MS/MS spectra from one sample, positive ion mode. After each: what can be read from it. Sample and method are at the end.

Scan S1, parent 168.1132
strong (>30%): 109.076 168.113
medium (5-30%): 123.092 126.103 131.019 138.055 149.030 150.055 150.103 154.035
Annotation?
C8H14N3O+; most likely C8H13N3O as [M+H]+. No structure assigned. Observed at 0.3 min.
Assigned peaks: 109.076 C6H9N2+; 123.092 C7H11N2+; 126.103 C6H12N3+; 150.103 C8H12N3+; 168.113 C8H14N3O+ (precursor)

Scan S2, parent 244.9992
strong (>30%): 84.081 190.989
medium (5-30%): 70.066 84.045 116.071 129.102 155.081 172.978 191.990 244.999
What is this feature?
No confident formula. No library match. Observed at 0.3 min.

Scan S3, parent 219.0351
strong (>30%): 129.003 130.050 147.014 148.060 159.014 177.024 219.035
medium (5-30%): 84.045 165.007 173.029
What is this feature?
Losses from the precursor: C2H2O to 177.024, CH2O2 to 173.029, C2H4O2 to 159.014. Small ions: 148.060 C5H10NO4+. No confident formula. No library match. Observed at 0.3 min.

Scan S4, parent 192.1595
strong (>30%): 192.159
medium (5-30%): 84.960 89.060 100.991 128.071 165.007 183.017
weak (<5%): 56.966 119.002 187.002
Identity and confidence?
Best ion formula, uncertain: C9H22NO3+. A better scan would help confirm this. Observed at 0.3 min.

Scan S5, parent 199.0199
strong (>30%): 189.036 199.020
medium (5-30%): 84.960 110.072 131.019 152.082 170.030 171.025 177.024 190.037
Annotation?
Losses from the precursor: CO to 171.025. No confident formula. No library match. Observed at 0.3 min.

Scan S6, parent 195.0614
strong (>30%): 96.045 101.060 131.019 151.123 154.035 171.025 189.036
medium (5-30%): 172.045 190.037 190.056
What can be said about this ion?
Small ions: 101.060 C5H9O2+. No confident formula. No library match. Observed at 0.3 min.

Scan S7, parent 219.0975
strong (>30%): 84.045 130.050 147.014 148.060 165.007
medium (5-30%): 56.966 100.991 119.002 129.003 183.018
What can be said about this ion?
C8H15N2O5+; most likely C8H14N2O5 as [M+H]+. No structure assigned. Observed at 0.3 min.

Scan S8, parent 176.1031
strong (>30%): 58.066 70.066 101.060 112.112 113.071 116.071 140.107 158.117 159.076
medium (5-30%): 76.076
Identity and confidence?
C6H14N3O3+; most likely C6H13N3O3 as [M+H]+. No structure assigned. Observed at 0.3 min.
Assigned peaks: 58.066 C3H8N+; 70.066 C4H8N+; 76.076 C3H10NO+; 101.060 C5H9O2+; 113.071 C5H9N2O+; 116.071 C5H10NO2+; 159.076 C6H11N2O3+
Ranked candidates for C6H13N3O3 [M+H]+: Citrulline, NC(=O)NCCCC(N)C(=O)O 0.30; 5-Guanidino-2-hydroxypentanoic acid, N=C(N)NCCCC(O)C(=O)O 0.11; none of these 0.59

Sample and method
Organism or sample type: Rattus norvegicus
Instrument: Q Exactive
Sample metadata: time: time point 2; method: C18 reverse phase, positive mode, Q Exactive; latitude and longitude as deposited: 42.06 N, 87.67 W; strain: Sprague Dawley; extract: methanol-water methanol-water (1:1); material: feces; treatment: control diet
Dataset: ONR Primary - Stool and Plasma
Tags: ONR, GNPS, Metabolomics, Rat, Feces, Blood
